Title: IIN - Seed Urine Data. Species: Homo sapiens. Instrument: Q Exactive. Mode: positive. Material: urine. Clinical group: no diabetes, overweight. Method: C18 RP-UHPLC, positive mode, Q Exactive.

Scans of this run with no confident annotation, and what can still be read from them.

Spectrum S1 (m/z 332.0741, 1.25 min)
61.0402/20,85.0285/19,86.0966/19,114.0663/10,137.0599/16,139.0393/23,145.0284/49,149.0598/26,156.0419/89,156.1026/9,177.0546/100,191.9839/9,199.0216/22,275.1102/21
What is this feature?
Ion formula probably C14H15NNaO7+. Another ion of the same compound would help confirm this. Confidence 0.58.
Peak formulas, by exact mass: m/z 85.0285 C4H5O2+; m/z 137.0599 C8H9O2+ loss of C6H6NNaO5; m/z 139.0393 C7H7O3+ loss of C7H8NNaO4; m/z 145.0284 C9H5O2+ loss of C5H10NNaO5; m/z 149.0598 C9H9O2+ loss of C5H6NNaO5; m/z 156.0419 C8H7NNaO+ loss of C6H8O6; m/z 177.0546 C10H9O3+ loss of C4H6NNaO4; m/z 199.0216 C6H8NaO6+ loss of C8H7NO

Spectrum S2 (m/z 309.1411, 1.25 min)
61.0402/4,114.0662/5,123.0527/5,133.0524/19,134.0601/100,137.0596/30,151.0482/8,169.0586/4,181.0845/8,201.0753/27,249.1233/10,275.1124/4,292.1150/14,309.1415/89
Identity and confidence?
Ion formula probably C13H22N2NaO5+. Confidence 0.58.
Peak formulas, by exact mass: m/z 123.0527 C4H8N2NaO+ loss of C9H14O4; m/z 133.0524 C8H7NO+•; m/z 134.0601 C8H8NO+ loss of C5H14NNaO4; m/z 137.0596 C8H9O2+ loss of C5H13N2NaO3; m/z 151.0482 C5H8N2NaO2+ loss of C8H14O3; m/z 169.0586 C5H10N2NaO3+ loss of C8H12O2; m/z 181.0845 C8H14NaO3+ loss of C5H8N2O2; m/z 201.0753 C9H13O5+ loss of C4H9N2Na; m/z 249.1233 C13H17N2O3+ loss of H5NaO2; m/z 292.1150 C13H19NNaO5+ loss of NH3; m/z 309.1415 C13H22N2NaO5+ precursor

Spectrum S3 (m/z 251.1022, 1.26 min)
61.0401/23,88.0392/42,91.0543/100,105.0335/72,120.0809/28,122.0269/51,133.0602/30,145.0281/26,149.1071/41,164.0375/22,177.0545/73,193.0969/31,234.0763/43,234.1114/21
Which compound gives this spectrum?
Tentatively 4-amino-4-oxo-2-[(2-phenylacetyl)amino]butanoic acid, NC(=O)CC(NC(=O)Cc1ccccc1)C(=O)O or a related isomer (C12H14N2O4, [M+H]+). Class: Carboxylic acids and derivatives. Confidence 0.51.
Peak formulas, by exact mass: m/z 88.0392 C3H6NO2+ loss of C9H9NO2; m/z 91.0543 C7H7+ loss of C5H8N2O4; m/z 105.0335 C7H5O+ loss of C5H10N2O3; m/z 120.0809 C8H10N+ loss of C4H5NO4; m/z 133.0602 C4H9N2O3+ loss of C8H6O; m/z 145.0281 C9H5O2+ loss of C3H10N2O2; m/z 149.1071 C9H13N2+ loss of C3H2O4; m/z 177.0545 C10H9O3+ loss of C2H6N2O; m/z 193.0969 C10H13N2O2+ loss of C2H2O2; m/z 234.0763 C12H12NO4+ loss of NH3
Candidates for C12H14N2O4 [M+H]+, with the chance of each: 4-amino-4-oxo-2-[(2-phenylacetyl)amino]butanoic acid, NC(=O)CC(NC(=O)Cc1ccccc1)C(=O)O 0.41; 2-amino-4-oxo-4-[(2-phenylacetyl)amino]butanoic acid, NC(CC(=O)NC(=O)Cc1ccccc1)C(=O)O 0.07; other 0.52

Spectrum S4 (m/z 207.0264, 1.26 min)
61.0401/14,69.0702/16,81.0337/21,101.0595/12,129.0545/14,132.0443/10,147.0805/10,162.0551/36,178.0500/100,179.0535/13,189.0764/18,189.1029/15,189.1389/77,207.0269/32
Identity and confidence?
Ion formula C8H8NaO5+; adduct and structure open. Another ion of the same compound would help confirm this. Much of the strong signal is not assigned to this ion.

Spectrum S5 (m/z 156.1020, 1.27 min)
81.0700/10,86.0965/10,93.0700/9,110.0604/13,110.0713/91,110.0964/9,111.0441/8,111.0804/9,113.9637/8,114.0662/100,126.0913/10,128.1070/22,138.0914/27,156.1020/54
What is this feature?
Ion formula C8H14NO2+; adduct and structure open.

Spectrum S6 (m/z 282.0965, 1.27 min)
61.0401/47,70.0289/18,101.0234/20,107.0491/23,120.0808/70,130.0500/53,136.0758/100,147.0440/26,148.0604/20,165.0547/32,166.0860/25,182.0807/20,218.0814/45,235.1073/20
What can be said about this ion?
Likely O=C(O)CCC(=O)NC(Cc1ccc(O)cc1)C(=O)O (C13H15NO6, [M+H]+). Class: Carboxylic acids and derivatives. Confidence 0.71.
Peak formulas, by exact mass: m/z 70.0289 C3H4NO+; m/z 101.0234 C4H5O3+ (*C(=O)CCC(=O)O); m/z 107.0491 C7H7O+ hydroxybenzyl; m/z 120.0808 C8H10N+ phenylalanine immonium; m/z 130.0500 C5H8NO3+ loss of C8H8O3; m/z 136.0758 C8H10NO+ tyrosine immonium; m/z 147.0440 C9H7O2+ loss of C4H9NO4; m/z 148.0604 C5H10NO4+ loss of C8H6O2; m/z 165.0547 C9H9O3+ (*C(Cc1ccc(O)cc1)C(=O)O); m/z 166.0860 C9H12NO2+ loss of C4H4O4; m/z 182.0807 C9H12NO3+ (*NC(Cc1ccc(O)cc1)C(=O)O); m/z 218.0814 C12H12NO3+ loss of CH2O2 + H2O
Candidates for C13H15NO6 [M+H]+, with the chance of each: O=C(O)CCC(=O)NC(Cc1ccc(O)cc1)C(=O)O 0.71; other 0.29

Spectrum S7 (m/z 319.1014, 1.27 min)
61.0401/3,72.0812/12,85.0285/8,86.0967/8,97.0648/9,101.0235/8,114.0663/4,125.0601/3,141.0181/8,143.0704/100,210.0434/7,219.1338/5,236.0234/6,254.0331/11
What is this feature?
Ion formula probably C13H19O9+. Confidence 0.59.
Peak formulas, by exact mass: m/z 85.0285 C4H5O2+; m/z 97.0648 C6H9O+; m/z 101.0235 C4H5O3+; m/z 141.0181 C6H5O4+ loss of C7H14O5; m/z 143.0704 C7H11O3+ loss of C6H8O6

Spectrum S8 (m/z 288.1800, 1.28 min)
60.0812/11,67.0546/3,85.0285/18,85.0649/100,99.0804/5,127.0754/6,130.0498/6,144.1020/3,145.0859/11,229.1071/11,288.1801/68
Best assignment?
Likely formula C14H25NO5 ([M+H]+, ion C14H26NO5+). Confidence 0.89.
Peak formulas, by exact mass: m/z 60.0812 C3H10N+; m/z 85.0285 C4H5O2+; m/z 85.0649 C5H9O+; m/z 99.0804 C6H11O+ loss of C8H15NO4; m/z 127.0754 C7H11O2+ loss of C7H15NO3; m/z 130.0498 C5H8NO3+ loss of C9H18O2; m/z 145.0859 C7H13O3+ loss of C7H13NO2; m/z 229.1071 C11H17O5+ loss of C3H9N; m/z 288.1801 C14H26NO5+ precursor
Candidates for C14H25NO5 [M+H]+, with the chance of each: C[N+](C)(C)CC(CC(=O)[O-])OC(=O)CC1CCCCO1 (in silico) 0.09; other 0.91

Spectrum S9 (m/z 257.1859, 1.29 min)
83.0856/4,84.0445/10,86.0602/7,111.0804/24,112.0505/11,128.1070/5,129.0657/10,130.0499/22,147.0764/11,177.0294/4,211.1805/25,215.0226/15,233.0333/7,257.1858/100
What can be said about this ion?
Likely formula C13H24N2O3 ([M+H]+, ion C13H25N2O3+). Confidence 0.79.
Peak formulas, by exact mass: m/z 83.0856 C6H11+ loss of C7H14N2O3; m/z 84.0445 C4H6NO+ loss of C9H19NO2; m/z 86.0602 C4H8NO+ loss of C9H17NO2; m/z 111.0804 C7H11O+ loss of C6H14N2O2; m/z 128.1070 C7H14NO+ loss of C6H11NO2; m/z 129.0657 C5H9N2O2+ loss of C8H16O; m/z 130.0499 C5H8NO3+ loss of C8H17N; m/z 147.0764 C5H11N2O3+ loss of C8H14; m/z 211.1805 C12H23N2O+ loss of CH2O2; m/z 257.1858 C13H25N2O3+ precursor
Candidates for C13H24N2O3 [M+H]+, with the chance of each: 2-amino-6-(cyclohexanecarbonylamino)hexanoic acid, NC(CCCCNC(=O)C1CCCCC1)C(=O)O 0.15; CCCCC=CC(=O)NC(CCCCN)C(=O)O (in silico) 0.10; other 0.75

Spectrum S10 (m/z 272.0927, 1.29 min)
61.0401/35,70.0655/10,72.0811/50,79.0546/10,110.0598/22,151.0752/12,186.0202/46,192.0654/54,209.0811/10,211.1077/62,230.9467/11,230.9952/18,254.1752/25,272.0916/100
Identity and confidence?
Likely formula C10H19NO4S ([M+Na]+, ion C10H19NNaO4S+). Class: Carboxylic acids and derivatives. This scan alone may not settle the call. Confidence 0.86.
Peak formulas, by exact mass: m/z 70.0655 C4H8N+; m/z 72.0811 C4H10N+; m/z 79.0546 C6H7+ loss of C4H12NNaO4S; m/z 110.0598 C6H8NO+ loss of C4H11NaO3S; m/z 151.0752 C9H11O2+ loss of CH8NNaO2S; m/z 186.0202 C5H9NNaO3S+ loss of C5H10O; m/z 272.0916 C10H19NNaO4S+ precursor
Candidates for C10H19NO4S [M+Na]+, with the chance of each: N-acetylfelinine*, CC(=O)NC(CSC(C)(C)CCO)C(=O)O 0.28; CCCCC(O)SCC(NC(C)=O)C(=O)O (in silico) 0.03; other 0.69

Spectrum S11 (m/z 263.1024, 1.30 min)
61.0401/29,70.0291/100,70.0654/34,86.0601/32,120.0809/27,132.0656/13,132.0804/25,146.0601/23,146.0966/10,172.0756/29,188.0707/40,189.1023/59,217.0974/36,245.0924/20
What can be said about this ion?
Likely formula C13H14N2O4 ([M+H]+, ion C13H15N2O4+). This scan alone may not settle the call. Confidence 0.89.
Peak formulas, by exact mass: m/z 70.0291 C3H4NO+ loss of C10H11NO3; m/z 70.0654 C4H8N+ loss of C9H7NO4; m/z 86.0601 C4H8NO+ loss of C9H7NO3; m/z 120.0809 C8H10N+ loss of C5H5NO4; m/z 132.0656 C5H10NO3+ loss of C8H5NO; m/z 132.0804 C9H10N+ loss of C4H5NO4; m/z 146.0601 C9H8NO+ loss of C4H7NO3; m/z 146.0966 C10H12N+ loss of C3H3NO4; m/z 172.0756 C11H10NO+ loss of C2H5NO3; m/z 188.0707 C11H10NO2+ loss of C2H5NO2; m/z 189.1023 C11H13N2O+ loss of C2H2O3; m/z 217.0974 C12H13N2O2+ loss of CH2O2; m/z 245.0924 C13H13N2O3+ loss of H2O
Candidates for C13H14N2O4 [M+H]+, with the chance of each: O=C(O)CC1NC(=O)C(Cc2ccccc2)NC1=O 0.21; 2-(3-amino-2,5-dioxopyrrolidin-1-yl)-3-phenylpropanoic acid, NC1CC(=O)N(C(Cc2ccccc2)C(=O)O)C1=O 0.04; 6-amino-3-benzyl-1,4-oxazocane-2,5,8-trione, NC1CC(=O)OC(=O)C(Cc2ccccc2)NC1=O 0.04; 5-benzyl-1-methyl-3,6-dioxopiperazine-2-carboxylic acid, CN1C(=O)C(Cc2ccccc2)NC(=O)C1C(=O)O 0.03; other 0.68

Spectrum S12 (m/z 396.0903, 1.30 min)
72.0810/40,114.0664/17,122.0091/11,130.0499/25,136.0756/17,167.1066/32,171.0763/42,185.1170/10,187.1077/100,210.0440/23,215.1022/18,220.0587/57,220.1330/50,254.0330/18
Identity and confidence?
Ion formula probably C15H19NNaO10+. Another ion of the same compound would help confirm this. Confidence 0.68.
Peak formulas, by exact mass: m/z 72.0810 C4H10N+; m/z 122.0091 C2H4NO5+; m/z 130.0499 C5H8NO3+; m/z 136.0756 C8H10NO+; m/z 167.1066 C10H15O2+; m/z 185.1170 C10H17O3+; m/z 220.0587 C9H11NNaO4+ loss of C6H8O6

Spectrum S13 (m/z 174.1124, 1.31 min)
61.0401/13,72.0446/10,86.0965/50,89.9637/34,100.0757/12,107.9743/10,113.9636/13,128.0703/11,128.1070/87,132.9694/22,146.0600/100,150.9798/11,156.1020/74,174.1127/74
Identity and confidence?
Likely formula C8H15NO3 ([M+H]+, ion C8H16NO3+). Confidence 0.91.
Peak formulas, by exact mass: m/z 72.0446 C3H6NO+ loss of C5H10O2; m/z 86.0965 C5H12N+ loss of C3H4O3; m/z 100.0757 C5H10NO+ loss of C3H6O2; m/z 128.0703 C6H10NO2+ loss of C2H6O; m/z 128.1070 C7H14NO+ loss of CH2O2; m/z 156.1020 C8H14NO2+ loss of H2O; m/z 174.1127 C8H16NO3+ precursor
Candidates for C8H15NO3 [M+H]+, with the chance of each: N-acetyl-l-leucine, CC(=O)NC(CC(C)C)C(=O)O 0.09; N-Acetyl-allo-isoleucine, CCC(C)C(NC(C)=O)C(=O)O 0.04; N-acetyl-d-norleucine, CCCCC(NC(C)=O)C(=O)O 0.04; other 0.83

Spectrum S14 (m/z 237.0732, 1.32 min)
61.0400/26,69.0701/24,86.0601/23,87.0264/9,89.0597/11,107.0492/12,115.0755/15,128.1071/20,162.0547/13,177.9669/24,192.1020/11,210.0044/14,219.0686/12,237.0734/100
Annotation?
Fragments with one fitting formula: 115.0755 C6H11O2+, 107.0492 C7H7O+, 89.0597 C4H9O2+, 86.0601 C4H8NO+, 69.0701 C5H9+.

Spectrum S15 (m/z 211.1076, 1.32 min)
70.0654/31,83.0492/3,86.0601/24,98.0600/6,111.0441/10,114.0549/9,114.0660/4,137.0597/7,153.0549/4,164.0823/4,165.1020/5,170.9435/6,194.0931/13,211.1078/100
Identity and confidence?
Likely formula C10H14N2O3 ([M+H]+, ion C10H15N2O3+). Class: Carboxylic acids and derivatives. Confidence 0.89.
Peak formulas, by exact mass: m/z 70.0654 C4H8N+ loss of C6H7NO3; m/z 83.0492 C5H7O+ loss of C5H8N2O2; m/z 86.0601 C4H8NO+ loss of C6H7NO2; m/z 98.0600 C5H8NO+ loss of C5H7NO2; m/z 111.0441 C6H7O2+ loss of C4H8N2O; m/z 114.0549 C5H8NO2+ loss of C5H7NO; m/z 137.0597 C8H9O2+ loss of C2H6N2O; m/z 153.0549 C8H9O3+ loss of C2H6N2; m/z 165.1020 C9H13N2O+ loss of CH2O2; m/z 211.1078 C10H15N2O3+ precursor
Candidates for C10H14N2O3 [M+H]+, with the chance of each: Cyclic-Pro-hyp, O=C1C2CC(O)CN2C(=O)C2CCCN12 0.44; Pelopurin A, O=C1C2CCCN2C(=O)C2(O)CCCN12 0.09; CC1C=CC(=O)N1C(=O)C1CC(O)CN1 0.03; other 0.44

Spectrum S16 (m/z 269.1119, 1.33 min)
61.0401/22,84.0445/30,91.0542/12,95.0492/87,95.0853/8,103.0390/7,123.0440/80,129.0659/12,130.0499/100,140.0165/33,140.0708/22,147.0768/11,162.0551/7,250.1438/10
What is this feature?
Likely formula C12H16N2O5 ([M+H]+, ion C12H17N2O5+). Class: Carboxylic acids and derivatives. Confidence 0.77.
Peak formulas, by exact mass: m/z 84.0445 C4H6NO+ loss of C8H11NO4; m/z 91.0542 C7H7+ loss of C5H10N2O5; m/z 95.0492 C6H7O+ loss of C6H10N2O4; m/z 95.0853 C7H11+ loss of C5H6N2O5; m/z 103.0390 C4H7O3+ loss of C8H10N2O2; m/z 123.0440 C7H7O2+ loss of C5H10N2O3; m/z 129.0659 C5H9N2O2+ loss of C7H8O3; m/z 130.0499 C5H8NO3+ loss of C7H9NO2; m/z 140.0708 C7H10NO2+ loss of C5H7NO3; m/z 147.0768 C5H11N2O3+ loss of C7H6O2; m/z 162.0551 C9H8NO2+ loss of C3H9NO3

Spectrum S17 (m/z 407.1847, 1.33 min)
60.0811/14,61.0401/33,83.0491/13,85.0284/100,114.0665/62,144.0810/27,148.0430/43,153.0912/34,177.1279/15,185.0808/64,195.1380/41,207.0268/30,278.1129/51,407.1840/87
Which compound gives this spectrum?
Fragments with one fitting formula: 144.0810 C10H10N+, 85.0284 C4H5O2+, 83.0491 C5H7O+, 60.0811 C3H10N+.

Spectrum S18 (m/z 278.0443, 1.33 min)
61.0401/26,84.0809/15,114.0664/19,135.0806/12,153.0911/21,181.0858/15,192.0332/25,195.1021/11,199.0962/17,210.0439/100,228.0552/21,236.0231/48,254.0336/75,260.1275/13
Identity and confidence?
Fragments with one fitting formula: 84.0809 C5H10N+.

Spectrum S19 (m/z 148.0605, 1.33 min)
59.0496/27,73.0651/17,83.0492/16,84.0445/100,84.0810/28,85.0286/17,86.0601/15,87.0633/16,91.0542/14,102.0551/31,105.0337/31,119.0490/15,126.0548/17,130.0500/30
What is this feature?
Likely formula C5H9NO4 ([M+H]+, ion C5H10NO4+). This scan alone may not settle the call. Confidence 0.80.
Peak formulas, by exact mass: m/z 59.0496 C3H7O+ loss of C2H3NO3; m/z 73.0651 C4H9O+ loss of CHNO3; m/z 84.0445 C4H6NO+ loss of CH2O2 + H2O; m/z 85.0286 C4H5O2+ loss of CH5NO2; m/z 86.0601 C4H8NO+ loss of CH2O3; m/z 102.0551 C4H8NO2+ loss of CH2O2; m/z 130.0500 C5H8NO3+ loss of H2O
Candidates for C5H9NO4 [M+H]+, with the chance of each: glutamic acid, NC(CCC(=O)O)C(=O)O 0.31; 4-Hydroxyglutamate semialdehyde, NC(CC(O)C=O)C(=O)O 0.07; O=C(O)C1NCC(O)C1O 0.03; other 0.59

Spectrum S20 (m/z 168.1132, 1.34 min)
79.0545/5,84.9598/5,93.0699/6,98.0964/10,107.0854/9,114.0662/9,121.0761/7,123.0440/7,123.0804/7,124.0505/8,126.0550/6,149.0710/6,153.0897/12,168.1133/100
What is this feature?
Likely formula C8H13N3O ([M+H]+, ion C8H14N3O+). Confidence 0.85.
Peak formulas, by exact mass: m/z 79.0545 C6H7+ loss of C2H7N3O; m/z 93.0699 C7H9+ loss of CH5N3O; m/z 98.0964 C6H12N+ loss of C2H2N2O; m/z 114.0662 C4H8N3O+ loss of C4H6; m/z 121.0761 C7H9N2+ loss of CH5NO; m/z 124.0505 C5H6N3O+ loss of C3H8; m/z 153.0897 C7H11N3O+•; m/z 168.1133 C8H14N3O+ precursor

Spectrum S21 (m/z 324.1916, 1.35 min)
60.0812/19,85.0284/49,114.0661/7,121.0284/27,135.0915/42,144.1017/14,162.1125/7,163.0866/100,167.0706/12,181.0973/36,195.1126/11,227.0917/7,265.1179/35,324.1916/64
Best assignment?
Ion formula probably C16H26N3O4+. Confidence 0.51.
Peak formulas, by exact mass: m/z 60.0812 C3H10N+; m/z 85.0284 C4H5O2+; m/z 114.0661 C4H8N3O+; m/z 121.0284 C7H5O2+; m/z 135.0915 C8H11N2+ loss of C8H15NO4; m/z 144.1017 C7H14NO2+ loss of C9H12N2O2; m/z 162.1125 C7H16NO3+ loss of C9H10N2O; m/z 163.0866 C9H11N2O+ loss of C7H15NO3; m/z 167.0706 C9H11O3+ loss of C7H15N3O; m/z 181.0973 C9H13N2O2+ loss of C7H13NO2; m/z 195.1126 C10H15N2O2+ loss of C6H11NO2; m/z 265.1179 C13H17N2O4+ loss of C3H9N; m/z 324.1916 C16H26N3O4+ precursor

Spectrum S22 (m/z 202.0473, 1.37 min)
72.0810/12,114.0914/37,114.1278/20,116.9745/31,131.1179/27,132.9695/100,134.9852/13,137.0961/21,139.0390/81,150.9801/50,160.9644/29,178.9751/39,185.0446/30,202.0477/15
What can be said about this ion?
Ion formula probably C9H9NNaO3+. Another ion of the same compound would help confirm this. Much of the strong signal is not assigned to this ion.

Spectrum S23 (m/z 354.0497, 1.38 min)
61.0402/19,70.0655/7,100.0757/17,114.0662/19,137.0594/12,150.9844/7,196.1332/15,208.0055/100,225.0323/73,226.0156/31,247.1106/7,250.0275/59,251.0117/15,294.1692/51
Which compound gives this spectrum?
Fragments with one fitting formula: 114.0662 C4H8N3O+, 100.0757 C5H10NO+, 70.0655 C4H8N+. Formula candidates: C12H12N5O6S+, score 0.33.

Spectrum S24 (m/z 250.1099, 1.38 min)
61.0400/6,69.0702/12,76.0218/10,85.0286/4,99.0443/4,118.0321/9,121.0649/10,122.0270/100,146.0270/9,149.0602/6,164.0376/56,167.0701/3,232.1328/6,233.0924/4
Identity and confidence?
Likely formula C10H19NO4S ([M+H]+, ion C10H20NO4S+). Class: Carboxylic acids and derivatives. Confidence 0.72.
Peak formulas, by exact mass: m/z 69.0702 C5H9+ loss of C5H11NO4S; m/z 76.0218 C2H6NS+ loss of C8H14O4; m/z 85.0286 C4H5O2+ loss of C6H15NO2S; m/z 99.0443 C5H7O2+ loss of C5H13NO2S; m/z 118.0321 C4H8NOS+ loss of C6H12O3; m/z 121.0649 C8H9O+ loss of C2H11NO3S; m/z 122.0270 C3H8NO2S+ loss of C7H12O2; m/z 146.0270 C5H8NO2S+ loss of C5H12O2; m/z 149.0602 C9H9O2+ loss of CH11NO2S; m/z 164.0376 C5H10NO3S+ loss of C5H10O
Candidates for C10H19NO4S [M+H]+, with the chance of each: N-acetylfelinine*, CC(=O)NC(CSC(C)(C)CCO)C(=O)O 0.18; other 0.82

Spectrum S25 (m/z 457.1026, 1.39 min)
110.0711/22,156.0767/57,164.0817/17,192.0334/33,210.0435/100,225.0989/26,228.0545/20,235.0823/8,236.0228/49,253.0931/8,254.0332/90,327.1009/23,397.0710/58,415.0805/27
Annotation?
Fragments with one fitting formula: 156.0767 C6H10N3O2+, 110.0711 C5H8N3+. Formula candidates: C17H21N4O9S+, score 0.10.

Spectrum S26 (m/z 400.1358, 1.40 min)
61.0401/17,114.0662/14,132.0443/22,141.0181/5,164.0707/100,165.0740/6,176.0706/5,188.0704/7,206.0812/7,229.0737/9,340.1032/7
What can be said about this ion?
Fragments with one fitting formula: 114.0662 C4H8N3O+. Formula candidates: C16H22N3O9+, score 0.15.

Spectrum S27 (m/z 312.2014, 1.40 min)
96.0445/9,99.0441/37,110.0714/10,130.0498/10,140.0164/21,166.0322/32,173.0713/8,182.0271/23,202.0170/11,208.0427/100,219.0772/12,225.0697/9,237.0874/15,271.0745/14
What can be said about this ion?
Fragments with one fitting formula: 99.0441 C5H7O2+, 96.0445 C5H6NO+.

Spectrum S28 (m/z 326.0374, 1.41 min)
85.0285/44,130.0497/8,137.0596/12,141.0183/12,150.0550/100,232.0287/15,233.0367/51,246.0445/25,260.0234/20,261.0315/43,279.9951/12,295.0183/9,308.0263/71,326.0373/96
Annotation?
Likely Urothion, CSc1c(C(O)CO)sc2nc3nc(N)[nH]c(=O)c3nc12 (C11H11N5O3S2, [M+H]+). Confidence 0.76.
Peak formulas, by exact mass: m/z 85.0285 C4H5O2+; m/z 130.0497 C5H8NO3+ loss of C6H4N4S2; m/z 137.0596 C8H9O2+ loss of C3H3N5OS2; m/z 150.0550 C8H8NO2+ loss of C3H4N4OS2; m/z 232.0287 C9H6N5OS+ loss of C2H6O2S; m/z 246.0445 C10H8N5OS+ loss of CH4O2S; m/z 260.0234 C10H6N5O2S+ loss of CH6OS; m/z 261.0315 C10H7N5O2S+•; m/z 279.9951 C9H6N5O2S2+ loss of C2H6O; m/z 308.0263 C11H10N5O2S2+ loss of H2O; m/z 326.0373 C11H12N5O3S2+ precursor
Candidates for C11H11N5O3S2 [M+H]+, with the chance of each: Urothion, CSc1c(C(O)CO)sc2nc3nc(N)[nH]c(=O)c3nc12 0.76; other 0.24

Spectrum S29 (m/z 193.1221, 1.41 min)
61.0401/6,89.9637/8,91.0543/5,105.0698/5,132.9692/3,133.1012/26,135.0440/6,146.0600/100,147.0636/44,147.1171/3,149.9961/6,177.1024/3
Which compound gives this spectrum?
Likely formula C12H16O2 ([M+H]+, ion C12H17O2+). Much of the strong signal is not assigned to this ion.
